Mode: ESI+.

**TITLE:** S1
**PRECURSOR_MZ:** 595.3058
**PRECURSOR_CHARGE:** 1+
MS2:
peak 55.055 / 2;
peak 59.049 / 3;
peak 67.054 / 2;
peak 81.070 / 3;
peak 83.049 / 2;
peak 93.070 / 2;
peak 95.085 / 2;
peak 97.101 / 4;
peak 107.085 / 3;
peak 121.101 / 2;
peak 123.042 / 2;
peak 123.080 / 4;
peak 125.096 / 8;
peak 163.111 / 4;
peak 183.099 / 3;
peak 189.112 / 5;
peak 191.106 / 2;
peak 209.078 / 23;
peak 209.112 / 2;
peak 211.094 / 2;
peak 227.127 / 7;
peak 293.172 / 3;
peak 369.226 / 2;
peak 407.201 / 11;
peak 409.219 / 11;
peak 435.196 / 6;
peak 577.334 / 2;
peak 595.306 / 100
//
Fragments with one fitting formula: 163.111 C11H15O+, 125.096 C8H13O+, 123.080 C8H11O+, 121.101 C9H13+, 107.085 C8H11+, 97.101 C7H13+, 95.085 C7H11+, 93.070 C7H9+, 83.049 C5H7O+, 81.070 C6H9+, 67.054 C5H7+, 59.049 C3H7O+, 55.055 C4H7+. Eluted at 5.6 min.

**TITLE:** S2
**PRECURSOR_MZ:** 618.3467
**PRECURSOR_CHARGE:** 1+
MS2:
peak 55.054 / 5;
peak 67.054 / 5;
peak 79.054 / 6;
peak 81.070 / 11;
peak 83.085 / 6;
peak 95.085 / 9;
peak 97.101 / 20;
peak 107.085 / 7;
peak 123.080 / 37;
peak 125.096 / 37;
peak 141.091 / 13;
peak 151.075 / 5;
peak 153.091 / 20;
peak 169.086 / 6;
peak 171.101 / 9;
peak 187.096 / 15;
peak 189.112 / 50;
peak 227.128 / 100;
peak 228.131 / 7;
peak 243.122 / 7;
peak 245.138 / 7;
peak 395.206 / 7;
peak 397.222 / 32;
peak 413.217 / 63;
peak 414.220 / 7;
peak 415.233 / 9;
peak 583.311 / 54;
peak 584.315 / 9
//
Best ion formula, uncertain: C30H52NO12+. Another ion of the same compound would help confirm this. (p = 0.64). Eluted at 5.7 min.
Annotated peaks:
583.311 C30H47O11+ (loss of H2O + NH3)
415.233 C21H35O8+
413.217 C21H33O8+
397.222 C21H33O7+
395.206 C21H31O7+
245.138 C12H21O5+
243.122 C12H19O5+
227.128 C12H19O4+
189.112 C9H17O4+
187.096 C9H15O4+
171.101 C9H15O3+
169.086 C9H13O3+
153.091 C9H13O2+
151.075 C9H11O2+
141.091 C8H13O2+
125.096 C8H13O+
123.080 C8H11O+
107.085 C8H11+
97.101 C7H13+
95.085 C7H11+
83.085 C6H11+
81.070 C6H9+
79.054 C6H7+
67.054 C5H7+
55.054 C4H7+

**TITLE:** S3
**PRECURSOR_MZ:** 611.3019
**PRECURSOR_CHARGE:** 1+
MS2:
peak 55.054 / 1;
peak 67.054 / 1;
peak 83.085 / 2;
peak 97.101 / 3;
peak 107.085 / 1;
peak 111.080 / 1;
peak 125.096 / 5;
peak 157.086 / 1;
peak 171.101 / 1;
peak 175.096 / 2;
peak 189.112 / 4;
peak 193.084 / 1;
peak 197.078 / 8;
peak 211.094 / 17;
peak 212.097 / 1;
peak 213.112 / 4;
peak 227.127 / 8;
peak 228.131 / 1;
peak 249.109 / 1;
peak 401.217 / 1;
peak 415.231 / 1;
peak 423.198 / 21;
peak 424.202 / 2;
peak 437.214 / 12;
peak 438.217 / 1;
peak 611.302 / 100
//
Best ion formula, uncertain: C29H48NaO12+. Eluted at 5.6 min.
Annotated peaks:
611.302 C29H48NaO12+ precursor
437.214 C21H34NaO8+ (loss of C8H14O4)
423.198 C20H32NaO8+ (loss of C9H16O4)
401.217 C20H33O8+
249.109 C12H18NaO4+
227.127 C12H19O4+
213.112 C11H17O4+
211.094 C9H16NaO4+
197.078 C8H14NaO4+
189.112 C9H17O4+
175.096 C8H15O4+
125.096 C8H13O+
111.080 C7H11O+
107.085 C8H11+
97.101 C7H13+
83.085 C6H11+

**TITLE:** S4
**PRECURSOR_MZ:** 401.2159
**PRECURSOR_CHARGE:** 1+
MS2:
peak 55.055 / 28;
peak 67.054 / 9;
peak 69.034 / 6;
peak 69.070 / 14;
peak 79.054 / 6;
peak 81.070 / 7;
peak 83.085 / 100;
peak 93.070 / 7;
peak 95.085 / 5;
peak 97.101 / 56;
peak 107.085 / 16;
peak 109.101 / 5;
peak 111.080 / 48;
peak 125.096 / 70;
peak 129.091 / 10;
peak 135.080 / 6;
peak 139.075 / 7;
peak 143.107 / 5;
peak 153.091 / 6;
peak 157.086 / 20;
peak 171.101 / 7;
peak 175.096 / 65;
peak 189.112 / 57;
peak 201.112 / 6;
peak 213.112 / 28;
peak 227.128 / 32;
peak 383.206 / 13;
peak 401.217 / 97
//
Best ion formula, uncertain: C20H33O8+. (p = 0.70). Eluted at 5.6 min.
Annotated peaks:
401.217 C20H33O8+ precursor
383.206 C20H31O7+ (loss of H2O)
227.128 C12H19O4+ (loss of C8H14O4)
213.112 C11H17O4+ (loss of C9H16O4)
201.112 C10H17O4+
189.112 C9H17O4+
175.096 C8H15O4+
171.101 C9H15O3+
157.086 C8H13O3+
153.091 C9H13O2+
143.107 C8H15O2+
139.075 C8H11O2+
135.080 C9H11O+
129.091 C7H13O2+
125.096 C8H13O+
111.080 C7H11O+
109.101 C8H13+
107.085 C8H11+
97.101 C7H13+
95.085 C7H11+
93.070 C7H9+
83.085 C6H11+
81.070 C6H9+
79.054 C6H7+
69.070 C5H9+
69.034 C4H5O+
67.054 C5H7+
55.055 C4H7+

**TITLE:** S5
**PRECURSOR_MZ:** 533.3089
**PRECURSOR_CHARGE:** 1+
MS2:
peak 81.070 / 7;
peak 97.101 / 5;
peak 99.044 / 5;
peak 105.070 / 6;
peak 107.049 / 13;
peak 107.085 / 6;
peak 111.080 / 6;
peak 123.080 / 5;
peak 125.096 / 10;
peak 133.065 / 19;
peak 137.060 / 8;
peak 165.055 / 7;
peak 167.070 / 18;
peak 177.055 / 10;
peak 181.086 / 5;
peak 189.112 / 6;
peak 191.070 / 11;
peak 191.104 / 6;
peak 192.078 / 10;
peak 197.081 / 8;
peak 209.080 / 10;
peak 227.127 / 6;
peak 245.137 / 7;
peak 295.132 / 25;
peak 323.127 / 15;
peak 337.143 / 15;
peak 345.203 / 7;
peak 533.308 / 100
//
Best ion formula, uncertain: C28H46NaO8+. This scan alone may not settle the call. (p = 0.71). Eluted at 5.6 min.
Annotated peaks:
533.308 C28H46NaO8+ precursor
345.203 C19H30NaO4+ (loss of C9H16O4)
227.127 C12H19O4+
209.080 C11H13O4+
197.081 C10H13O4+
192.078 C11H12O3+•
191.104 C10H16NaO2+
191.070 C11H11O3+
189.112 C9H17O4+
181.086 C10H13O3+
177.055 C10H9O3+
167.070 C9H11O3+
165.055 C9H9O3+
137.060 C8H9O2+
133.065 C9H9O+
125.096 C8H13O+
123.080 C8H11O+
111.080 C7H11O+
107.085 C8H11+
107.049 C7H7O+
105.070 C8H9+
99.044 C5H7O2+
97.101 C7H13+
81.070 C6H9+

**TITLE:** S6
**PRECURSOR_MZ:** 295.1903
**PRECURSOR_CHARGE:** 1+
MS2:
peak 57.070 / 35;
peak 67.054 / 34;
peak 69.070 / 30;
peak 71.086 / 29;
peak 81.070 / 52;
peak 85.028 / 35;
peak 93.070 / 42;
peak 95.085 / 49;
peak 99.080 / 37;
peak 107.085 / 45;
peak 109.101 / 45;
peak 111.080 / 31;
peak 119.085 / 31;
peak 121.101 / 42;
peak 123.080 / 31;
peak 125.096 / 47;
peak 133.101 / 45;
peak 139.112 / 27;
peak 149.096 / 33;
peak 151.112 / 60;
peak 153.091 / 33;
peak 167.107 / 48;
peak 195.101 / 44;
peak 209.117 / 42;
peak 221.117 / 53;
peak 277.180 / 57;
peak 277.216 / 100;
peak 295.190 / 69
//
Ion C17H27O4+, likely [M+H]+ of C17H26O4; structure open. (p = 0.71). Eluted at 5.7 min.
Annotated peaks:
295.190 C17H27O4+ precursor
277.180 C17H25O3+ (loss of H2O)
221.117 C13H17O3+ (loss of C4H10O)
209.117 C12H17O3+ (loss of C5H10O)
195.101 C11H15O3+ (loss of C6H12O)
167.107 C10H15O2+ (loss of C7H12O2)
153.091 C9H13O2+ (loss of C8H14O2)
151.112 C10H15O+ (loss of C7H12O3)
149.096 C10H13O+ (loss of C7H14O3)
139.112 C9H15O+ (loss of C8H12O3)
133.101 C10H13+ (loss of C7H14O4)
125.096 C8H13O+ (loss of C9H14O3)
123.080 C8H11O+ (loss of C9H16O3)
121.101 C9H13+ (loss of C8H14O4)
119.085 C9H11+ (loss of C8H16O4)
111.080 C7H11O+ (loss of C10H16O3)
109.101 C8H13+ (loss of C9H14O4)
107.085 C8H11+ (loss of C9H16O4)
99.080 C6H11O+ (loss of C11H16O3)
95.085 C7H11+
93.070 C7H9+
85.028 C4H5O2+
81.070 C6H9+
71.086 C5H11+
69.070 C5H9+
67.054 C5H7+
57.070 C4H9+

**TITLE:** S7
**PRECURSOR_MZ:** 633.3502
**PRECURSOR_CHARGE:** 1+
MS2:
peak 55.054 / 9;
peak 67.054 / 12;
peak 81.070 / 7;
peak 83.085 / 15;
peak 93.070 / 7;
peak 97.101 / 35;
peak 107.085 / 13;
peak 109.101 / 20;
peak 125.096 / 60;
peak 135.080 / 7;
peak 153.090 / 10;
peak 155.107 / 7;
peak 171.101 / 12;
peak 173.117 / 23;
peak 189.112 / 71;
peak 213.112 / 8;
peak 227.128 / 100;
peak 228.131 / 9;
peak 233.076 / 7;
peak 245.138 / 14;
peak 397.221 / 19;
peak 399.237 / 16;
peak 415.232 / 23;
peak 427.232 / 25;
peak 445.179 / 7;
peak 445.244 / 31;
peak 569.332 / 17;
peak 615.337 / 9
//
Best ion formula, uncertain: C31H53O13+. Another ion of the same compound would help confirm this. (p = 0.70). Eluted at 5.6 min.
Annotated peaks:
615.337 C31H51O12+ (loss of H2O)
569.332 C30H49O10+ (loss of CH2O2 + H2O)
445.244 C22H37O9+ (loss of C9H16O4)
427.232 C22H35O8+
415.232 C21H35O8+
399.237 C21H35O7+
397.221 C21H33O7+
245.138 C12H21O5+
227.128 C12H19O4+
213.112 C11H17O4+
189.112 C9H17O4+
173.117 C9H17O3+
171.101 C9H15O3+
155.107 C9H15O2+
153.090 C9H13O2+
135.080 C9H11O+
125.096 C8H13O+
109.101 C8H13+
107.085 C8H11+
97.101 C7H13+
93.070 C7H9+
83.085 C6H11+
81.070 C6H9+
67.054 C5H7+
55.054 C4H7+

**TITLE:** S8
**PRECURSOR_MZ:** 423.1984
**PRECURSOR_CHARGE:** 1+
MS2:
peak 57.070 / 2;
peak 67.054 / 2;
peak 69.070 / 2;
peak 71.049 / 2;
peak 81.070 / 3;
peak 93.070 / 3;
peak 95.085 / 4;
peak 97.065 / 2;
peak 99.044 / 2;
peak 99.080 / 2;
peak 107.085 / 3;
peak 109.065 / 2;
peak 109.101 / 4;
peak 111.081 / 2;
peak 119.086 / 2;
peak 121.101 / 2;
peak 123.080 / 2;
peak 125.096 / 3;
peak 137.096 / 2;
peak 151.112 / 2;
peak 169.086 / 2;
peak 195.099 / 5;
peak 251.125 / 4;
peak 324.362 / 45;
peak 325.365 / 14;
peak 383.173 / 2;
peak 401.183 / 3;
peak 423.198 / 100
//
Best ion formula, uncertain: C20H32NaO8+. This scan alone may not settle the call. Eluted at 5.6 min.

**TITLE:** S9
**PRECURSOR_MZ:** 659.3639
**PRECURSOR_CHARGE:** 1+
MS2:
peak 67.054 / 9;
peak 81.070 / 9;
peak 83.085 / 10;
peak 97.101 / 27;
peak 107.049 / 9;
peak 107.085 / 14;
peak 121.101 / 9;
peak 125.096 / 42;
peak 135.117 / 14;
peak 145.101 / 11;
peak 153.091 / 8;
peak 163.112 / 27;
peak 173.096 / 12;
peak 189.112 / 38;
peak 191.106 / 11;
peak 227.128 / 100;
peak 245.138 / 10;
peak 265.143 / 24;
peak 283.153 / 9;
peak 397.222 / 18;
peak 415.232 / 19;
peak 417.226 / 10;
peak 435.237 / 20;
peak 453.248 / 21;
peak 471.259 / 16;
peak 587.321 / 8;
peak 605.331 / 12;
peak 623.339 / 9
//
Ranked ion formulas (unconfirmed): C33H55O13+, score 0.82; C34H51N4O9+, score 0.09. Top candidate: [M+H]+ of C33H54O13. Assuming C33H55O13+: peaks explained: 605.331 C33H49O10+, 587.321 C33H47O9+, 471.259 C24H39O9+, 453.248 C24H37O8+, 435.237 C24H35O7+, 415.232 C21H35O8+, 397.222 C21H33O7+, 283.153 C15H23O5+, 265.143 C15H21O4+, 245.138 C12H21O5+, 227.128 C12H19O4+, 191.106 C12H15O2+, 189.112 C9H17O4+, 173.096 C12H13O+, 163.112 C11H15O+, 153.091 C9H13O2+, 145.101 C11H13+, 135.117 C10H15+, 125.096 C8H13O+, 121.101 C9H13+, 107.085 C8H11+, 107.049 C7H7O+, 97.101 C7H13+, 83.085 C6H11+, 81.070 C6H9+, 67.054 C5H7+. Eluted at 5.6 min.

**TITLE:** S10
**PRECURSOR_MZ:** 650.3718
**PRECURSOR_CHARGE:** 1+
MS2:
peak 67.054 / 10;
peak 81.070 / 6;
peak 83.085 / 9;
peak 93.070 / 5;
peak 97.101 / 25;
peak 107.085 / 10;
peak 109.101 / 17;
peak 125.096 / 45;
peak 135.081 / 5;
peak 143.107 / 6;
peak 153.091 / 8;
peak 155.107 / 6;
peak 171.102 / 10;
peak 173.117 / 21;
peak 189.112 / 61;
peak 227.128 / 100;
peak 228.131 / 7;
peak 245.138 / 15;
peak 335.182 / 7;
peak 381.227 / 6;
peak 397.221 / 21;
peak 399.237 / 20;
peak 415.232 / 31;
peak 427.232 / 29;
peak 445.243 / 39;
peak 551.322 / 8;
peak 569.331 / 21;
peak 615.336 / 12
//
Best ion formula, uncertain: C31H56NO13+. Eluted at 5.6 min.
Annotated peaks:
615.336 C31H51O12+ (loss of H2O + NH3)
569.331 C30H49O10+ (loss of CH7NO3)
551.322 C30H47O9+ (loss of CH9NO4)
445.243 C22H37O9+
427.232 C22H35O8+
415.232 C21H35O8+
399.237 C21H35O7+
397.221 C21H33O7+
381.227 C21H33O6+
245.138 C12H21O5+
227.128 C12H19O4+
189.112 C9H17O4+
173.117 C9H17O3+
171.102 C9H15O3+
155.107 C9H15O2+
153.091 C9H13O2+
143.107 C8H15O2+
135.081 C9H11O+
125.096 C8H13O+
109.101 C8H13+
107.085 C8H11+
97.101 C7H13+
93.070 C7H9+
83.085 C6H11+
81.070 C6H9+
67.054 C5H7+

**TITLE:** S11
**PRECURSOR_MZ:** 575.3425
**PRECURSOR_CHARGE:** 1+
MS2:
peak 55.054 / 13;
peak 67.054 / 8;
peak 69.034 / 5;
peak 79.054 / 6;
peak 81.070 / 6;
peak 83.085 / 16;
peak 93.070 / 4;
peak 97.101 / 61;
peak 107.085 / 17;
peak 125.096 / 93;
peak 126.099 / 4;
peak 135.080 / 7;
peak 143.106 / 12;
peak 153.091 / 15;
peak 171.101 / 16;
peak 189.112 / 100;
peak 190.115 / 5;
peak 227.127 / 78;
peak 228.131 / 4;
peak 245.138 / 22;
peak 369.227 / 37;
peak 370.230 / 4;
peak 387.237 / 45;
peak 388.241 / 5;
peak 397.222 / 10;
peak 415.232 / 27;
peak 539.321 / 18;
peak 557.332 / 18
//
Best ion formula, uncertain: C29H51O11+. Eluted at 5.7 min.
Annotated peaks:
557.332 C29H49O10+ (loss of H2O)
539.321 C29H47O9+ (loss of 2 H2O)
415.232 C21H35O8+ (loss of C8H16O3)
397.222 C21H33O7+ (loss of C8H18O4)
387.237 C20H35O7+ (loss of C9H16O4)
369.227 C20H33O6+
245.138 C12H21O5+
227.127 C12H19O4+
189.112 C9H17O4+
171.101 C9H15O3+
153.091 C9H13O2+
143.106 C8H15O2+
135.080 C9H11O+
125.096 C8H13O+
107.085 C8H11+
97.101 C7H13+
93.070 C7H9+
83.085 C6H11+
81.070 C6H9+
79.054 C6H7+
69.034 C4H5O+
67.054 C5H7+
55.054 C4H7+

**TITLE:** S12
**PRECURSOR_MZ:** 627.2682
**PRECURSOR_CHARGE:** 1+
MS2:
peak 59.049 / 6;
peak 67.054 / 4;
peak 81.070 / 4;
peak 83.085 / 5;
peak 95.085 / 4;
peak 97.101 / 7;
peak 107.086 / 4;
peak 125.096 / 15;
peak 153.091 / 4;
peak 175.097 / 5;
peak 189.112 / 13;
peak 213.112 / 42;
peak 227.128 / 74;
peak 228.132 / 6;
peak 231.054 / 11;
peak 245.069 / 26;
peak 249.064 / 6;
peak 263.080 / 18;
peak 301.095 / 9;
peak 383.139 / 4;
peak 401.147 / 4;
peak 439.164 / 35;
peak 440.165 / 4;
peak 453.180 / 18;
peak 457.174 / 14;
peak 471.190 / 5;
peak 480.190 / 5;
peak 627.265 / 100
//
Fragments with one fitting formula: 153.091 C9H13O2+, 125.096 C8H13O+, 107.086 C8H11+, 97.101 C7H13+, 95.085 C7H11+, 83.085 C6H11+, 81.070 C6H9+, 59.049 C3H7O+. Eluted at 5.6 min.

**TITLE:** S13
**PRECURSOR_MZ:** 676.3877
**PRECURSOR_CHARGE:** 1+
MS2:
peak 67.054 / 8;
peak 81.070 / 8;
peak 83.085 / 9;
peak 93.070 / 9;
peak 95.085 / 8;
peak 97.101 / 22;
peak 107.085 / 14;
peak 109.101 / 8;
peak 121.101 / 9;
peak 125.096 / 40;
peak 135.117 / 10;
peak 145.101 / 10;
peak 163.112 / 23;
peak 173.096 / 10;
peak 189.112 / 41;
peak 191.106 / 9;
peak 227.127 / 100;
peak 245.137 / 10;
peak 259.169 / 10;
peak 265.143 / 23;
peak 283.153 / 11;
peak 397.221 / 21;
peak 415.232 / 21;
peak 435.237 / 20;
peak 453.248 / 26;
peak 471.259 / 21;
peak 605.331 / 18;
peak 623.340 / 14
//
Ranked ion formulas (unconfirmed): C33H58NO13+, score 0.13. Fragments with one fitting formula: 163.112 C11H15O+, 145.101 C11H13+, 135.117 C10H15+, 125.096 C8H13O+, 121.101 C9H13+, 109.101 C8H13+, 107.085 C8H11+, 97.101 C7H13+, 95.085 C7H11+, 93.070 C7H9+, 83.085 C6H11+, 81.070 C6H9+, 67.054 C5H7+. Eluted at 5.6 min.

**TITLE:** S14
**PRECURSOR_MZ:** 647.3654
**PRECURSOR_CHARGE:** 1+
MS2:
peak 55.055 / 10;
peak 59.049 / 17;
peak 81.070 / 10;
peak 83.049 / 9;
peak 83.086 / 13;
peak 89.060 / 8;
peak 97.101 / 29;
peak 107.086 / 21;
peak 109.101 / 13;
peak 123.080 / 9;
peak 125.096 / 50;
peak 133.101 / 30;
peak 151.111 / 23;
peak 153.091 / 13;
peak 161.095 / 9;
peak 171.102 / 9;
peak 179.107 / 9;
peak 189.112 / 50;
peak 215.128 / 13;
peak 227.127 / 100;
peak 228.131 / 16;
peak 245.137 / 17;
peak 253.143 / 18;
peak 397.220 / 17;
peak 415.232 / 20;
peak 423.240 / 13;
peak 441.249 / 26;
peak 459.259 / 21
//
Best ion formula, uncertain: C32H55O13+. (p = 0.59). Eluted at 5.6 min.
Annotated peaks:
459.259 C23H39O9+ (loss of C9H16O4)
441.249 C23H37O8+
415.232 C21H35O8+
397.220 C21H33O7+
253.143 C14H21O4+
245.137 C12H21O5+
227.127 C12H19O4+
215.128 C11H19O4+
189.112 C9H17O4+
179.107 C11H15O2+
171.102 C9H15O3+
161.095 C11H13O+
153.091 C9H13O2+
151.111 C10H15O+
133.101 C10H13+
125.096 C8H13O+
123.080 C8H11O+
109.101 C8H13+
107.086 C8H11+
97.101 C7H13+
89.060 C4H9O2+
83.086 C6H11+
83.049 C5H7O+
81.070 C6H9+
59.049 C3H7O+
55.055 C4H7+

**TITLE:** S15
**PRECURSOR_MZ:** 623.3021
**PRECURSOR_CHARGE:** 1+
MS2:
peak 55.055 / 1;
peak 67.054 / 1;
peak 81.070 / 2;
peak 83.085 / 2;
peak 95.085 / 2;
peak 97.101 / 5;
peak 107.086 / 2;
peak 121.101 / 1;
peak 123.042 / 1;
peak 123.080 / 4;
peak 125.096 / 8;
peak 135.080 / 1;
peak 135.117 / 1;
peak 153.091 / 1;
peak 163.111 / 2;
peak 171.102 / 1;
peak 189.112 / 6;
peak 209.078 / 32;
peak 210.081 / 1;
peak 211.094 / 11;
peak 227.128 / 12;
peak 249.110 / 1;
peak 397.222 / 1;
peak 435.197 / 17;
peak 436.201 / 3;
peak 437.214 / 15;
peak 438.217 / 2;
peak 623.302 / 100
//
Best ion formula, uncertain: C30H48NaO12+. (p = 0.58). Eluted at 5.6 min.
Annotated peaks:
623.302 C30H48NaO12+ precursor
437.214 C21H34NaO8+ (loss of C9H14O4)
227.128 C12H19O4+
211.094 C9H16NaO4+
209.078 C9H14NaO4+
189.112 C9H17O4+
163.111 C11H15O+
153.091 C9H13O2+
125.096 C8H13O+
123.080 C8H11O+
107.086 C8H11+
97.101 C7H13+
95.085 C7H11+
83.085 C6H11+
81.070 C6H9+
67.054 C5H7+

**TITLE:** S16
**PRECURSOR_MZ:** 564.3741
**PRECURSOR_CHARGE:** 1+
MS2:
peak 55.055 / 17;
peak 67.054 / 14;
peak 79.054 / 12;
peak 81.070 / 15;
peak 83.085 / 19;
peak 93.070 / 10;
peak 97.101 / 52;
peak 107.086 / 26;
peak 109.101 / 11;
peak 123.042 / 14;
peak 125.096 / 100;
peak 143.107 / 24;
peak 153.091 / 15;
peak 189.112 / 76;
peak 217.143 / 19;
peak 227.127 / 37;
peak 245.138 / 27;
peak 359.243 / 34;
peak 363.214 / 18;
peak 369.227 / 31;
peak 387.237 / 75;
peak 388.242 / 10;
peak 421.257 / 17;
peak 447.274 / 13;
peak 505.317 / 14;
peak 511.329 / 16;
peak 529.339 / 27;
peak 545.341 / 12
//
Best ion formula, uncertain: C28H54NO10+. Eluted at 5.6 min.
Annotated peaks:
447.274 C26H39O6+ (loss of C2H15NO4)
387.237 C20H35O7+ (loss of C8H19NO3)
359.243 C19H35O6+
245.138 C12H21O5+
227.127 C12H19O4+
217.143 C11H21O4+
189.112 C9H17O4+
153.091 C9H13O2+
143.107 C8H15O2+
125.096 C8H13O+
109.101 C8H13+
107.086 C8H11+
97.101 C7H13+
93.070 C7H9+
83.085 C6H11+
81.070 C6H9+
79.054 C6H7+
67.054 C5H7+
55.055 C4H7+

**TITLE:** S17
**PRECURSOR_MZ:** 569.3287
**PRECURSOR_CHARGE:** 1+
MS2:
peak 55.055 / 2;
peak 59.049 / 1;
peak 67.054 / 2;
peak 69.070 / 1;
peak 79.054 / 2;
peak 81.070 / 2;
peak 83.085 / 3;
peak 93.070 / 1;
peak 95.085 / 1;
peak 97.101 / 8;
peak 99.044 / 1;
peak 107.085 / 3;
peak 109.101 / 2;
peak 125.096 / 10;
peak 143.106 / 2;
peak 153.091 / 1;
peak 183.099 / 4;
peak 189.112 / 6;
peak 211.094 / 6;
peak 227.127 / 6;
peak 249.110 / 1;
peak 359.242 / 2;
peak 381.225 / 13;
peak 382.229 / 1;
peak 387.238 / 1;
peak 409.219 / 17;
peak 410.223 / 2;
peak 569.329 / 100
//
Best ion formula, uncertain: C28H50NaO10+. Eluted at 5.6 min.
Annotated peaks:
569.329 C28H50NaO10+ precursor
409.219 C20H34NaO7+ (loss of C8H16O3)
387.238 C20H35O7+ (loss of C8H15NaO3)
381.225 C19H34NaO6+ (loss of C9H16O4)
359.242 C19H35O6+
249.110 C12H18NaO4+
227.127 C12H19O4+
211.094 C9H16NaO4+
189.112 C9H17O4+
183.099 C8H16NaO3+
153.091 C9H13O2+
143.106 C8H15O2+
125.096 C8H13O+
109.101 C8H13+
107.085 C8H11+
99.044 C5H7O2+
97.101 C7H13+
95.085 C7H11+
93.070 C7H9+
83.085 C6H11+
81.070 C6H9+
79.054 C6H7+
69.070 C5H9+
67.054 C5H7+
59.049 C3H7O+
55.055 C4H7+

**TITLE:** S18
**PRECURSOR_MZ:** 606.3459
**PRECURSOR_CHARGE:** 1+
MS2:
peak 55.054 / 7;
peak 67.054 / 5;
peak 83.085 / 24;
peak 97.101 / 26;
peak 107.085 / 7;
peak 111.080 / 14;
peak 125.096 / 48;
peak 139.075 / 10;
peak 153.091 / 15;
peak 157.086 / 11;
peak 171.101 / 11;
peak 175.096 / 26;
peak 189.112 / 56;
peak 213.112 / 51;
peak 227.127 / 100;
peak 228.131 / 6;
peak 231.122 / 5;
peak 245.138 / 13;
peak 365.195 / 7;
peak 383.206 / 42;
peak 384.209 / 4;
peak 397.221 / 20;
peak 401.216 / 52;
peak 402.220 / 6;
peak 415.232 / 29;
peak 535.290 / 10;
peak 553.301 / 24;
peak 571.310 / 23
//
Best ion formula, uncertain: C29H52NO12+. Eluted at 5.6 min.
Annotated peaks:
571.310 C29H47O11+ (loss of H2O + NH3)
553.301 C29H45O10+ (loss of 2 H2O + NH3)
535.290 C29H43O9+ (loss of H9NO3)
415.232 C21H35O8+ (loss of C8H17NO4)
401.216 C20H33O8+
397.221 C21H33O7+
383.206 C20H31O7+
245.138 C12H21O5+
231.122 C11H19O5+
227.127 C12H19O4+
213.112 C11H17O4+
189.112 C9H17O4+
175.096 C8H15O4+
171.101 C9H15O3+
157.086 C8H13O3+
153.091 C9H13O2+
139.075 C8H11O2+
125.096 C8H13O+
111.080 C7H11O+
107.085 C8H11+
97.101 C7H13+
83.085 C6H11+
67.054 C5H7+
55.054 C4H7+

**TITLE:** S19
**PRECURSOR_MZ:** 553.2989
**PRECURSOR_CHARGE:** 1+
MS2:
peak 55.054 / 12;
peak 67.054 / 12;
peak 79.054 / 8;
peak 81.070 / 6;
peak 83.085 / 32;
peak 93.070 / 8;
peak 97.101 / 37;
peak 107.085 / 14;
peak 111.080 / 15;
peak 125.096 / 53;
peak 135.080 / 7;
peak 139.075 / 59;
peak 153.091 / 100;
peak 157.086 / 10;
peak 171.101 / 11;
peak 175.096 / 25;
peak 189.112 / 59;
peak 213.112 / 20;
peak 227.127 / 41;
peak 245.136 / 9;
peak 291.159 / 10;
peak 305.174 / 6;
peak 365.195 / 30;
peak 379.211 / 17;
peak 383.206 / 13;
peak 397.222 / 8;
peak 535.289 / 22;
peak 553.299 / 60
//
Best ion formula, uncertain: C29H45O10+. Another ion of the same compound would help confirm this. (p = 0.55). Eluted at 5.6 min.
Annotated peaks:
553.299 C29H45O10+ precursor
535.289 C29H43O9+ (loss of H2O)
397.222 C21H33O7+ (loss of C8H12O3)
383.206 C20H31O7+ (loss of C9H14O3)
379.211 C21H31O6+ (loss of C8H14O4)
365.195 C20H29O6+ (loss of C9H16O4)
305.174 C18H25O4+
291.159 C17H23O4+
227.127 C12H19O4+
213.112 C11H17O4+
189.112 C9H17O4+
175.096 C8H15O4+
171.101 C9H15O3+
157.086 C8H13O3+
153.091 C9H13O2+
139.075 C8H11O2+
135.080 C9H11O+
125.096 C8H13O+
111.080 C7H11O+
107.085 C8H11+
97.101 C7H13+
93.070 C7H9+
83.085 C6H11+
81.070 C6H9+
79.054 C6H7+
67.054 C5H7+
55.054 C4H7+

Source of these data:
Source given for the study: built environment
Instrument: Q Exactive
Setting: research building
Method: C18 positive ESI Q Exactive Plus
Surface location: 2nd floor west lounge
Material: cloth surface swab
Extract: 50% ethanol
Dataset: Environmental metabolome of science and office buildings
